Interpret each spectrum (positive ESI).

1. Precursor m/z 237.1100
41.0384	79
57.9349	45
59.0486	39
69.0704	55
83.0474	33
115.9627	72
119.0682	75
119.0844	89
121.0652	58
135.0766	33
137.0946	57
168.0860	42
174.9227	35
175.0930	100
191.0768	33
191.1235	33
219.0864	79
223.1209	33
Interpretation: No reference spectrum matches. No confident formula. Fragments with one fitting formula: 59.0486 C3H7O+, 41.0384 C3H5+.

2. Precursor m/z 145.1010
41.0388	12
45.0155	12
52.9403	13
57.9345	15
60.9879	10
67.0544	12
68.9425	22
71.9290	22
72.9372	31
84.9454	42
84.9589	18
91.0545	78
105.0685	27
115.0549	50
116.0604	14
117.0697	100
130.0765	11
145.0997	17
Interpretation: Best ion formula, uncertain: C11H13+. This spectrum alone may not be enough to confirm it.
Fragment ions: 41.0388 C3H5+; 67.0544 C5H7+ (loss of C6H6); 91.0545 C7H7+ (loss of C4H6); 115.0549 C9H7+ (loss of C2H6); 117.0697 C9H9+ (loss of C2H4); 130.0765 C10H10+•; 145.0997 precursor

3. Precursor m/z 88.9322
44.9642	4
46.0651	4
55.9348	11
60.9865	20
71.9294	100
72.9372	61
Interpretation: Likely inorganic or metal-containing ion.

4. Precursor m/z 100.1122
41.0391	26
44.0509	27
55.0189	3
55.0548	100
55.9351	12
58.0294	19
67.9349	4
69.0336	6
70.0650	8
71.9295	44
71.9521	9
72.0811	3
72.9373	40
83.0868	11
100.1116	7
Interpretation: The ion is C6H14N+.

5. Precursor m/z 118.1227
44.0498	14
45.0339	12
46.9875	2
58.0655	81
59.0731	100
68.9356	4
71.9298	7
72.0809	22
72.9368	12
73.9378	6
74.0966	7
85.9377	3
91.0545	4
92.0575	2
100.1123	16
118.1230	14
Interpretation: Likely N,N-Diethylethanolamine, CCN(CC)CCO (C6H15NO, [M+H]+). Likely class: Organonitrogen compounds.
Ranked candidates for C6H15NO [M+H]+: N,N-Diethylethanolamine, CCN(CC)CCO 0.78; other 0.22
Fragment ions: 44.0498 C2H6N+ (loss of C4H10O); 45.0339 C2H5O+ (loss of C4H11N); 58.0655 C3H8N+ (loss of C3H8O); 72.0809 C4H10N+ (loss of C2H6O); 74.0966 C4H12N+ (loss of C2H4O); 100.1123 C6H14N+ (loss of H2O); 118.1230 precursor

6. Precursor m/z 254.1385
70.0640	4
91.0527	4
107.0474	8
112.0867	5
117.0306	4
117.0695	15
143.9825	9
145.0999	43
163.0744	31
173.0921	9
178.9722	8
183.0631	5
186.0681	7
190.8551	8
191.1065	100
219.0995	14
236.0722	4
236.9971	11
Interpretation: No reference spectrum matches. No confident formula. Losses from the precursor: C3H9NO2 to 163.0744. Fragments with one fitting formula: 117.0695 C9H9+.

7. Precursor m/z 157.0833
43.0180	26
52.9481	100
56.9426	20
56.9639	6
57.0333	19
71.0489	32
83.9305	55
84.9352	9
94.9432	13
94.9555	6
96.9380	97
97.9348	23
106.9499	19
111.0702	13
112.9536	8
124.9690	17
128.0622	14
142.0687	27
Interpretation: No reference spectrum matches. No confident formula.

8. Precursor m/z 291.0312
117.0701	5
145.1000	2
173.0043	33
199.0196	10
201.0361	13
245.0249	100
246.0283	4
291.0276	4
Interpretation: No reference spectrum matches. No confident formula. Losses from the precursor: CH2O2 to 245.0249. Fragments with one fitting formula: 117.0701 C9H9+.

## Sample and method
Source: Homo sapiens
MS platform: 6545 Q-TOF LC/MS
Data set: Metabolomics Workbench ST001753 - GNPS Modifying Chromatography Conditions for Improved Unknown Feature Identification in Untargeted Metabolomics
Tags: GNPS
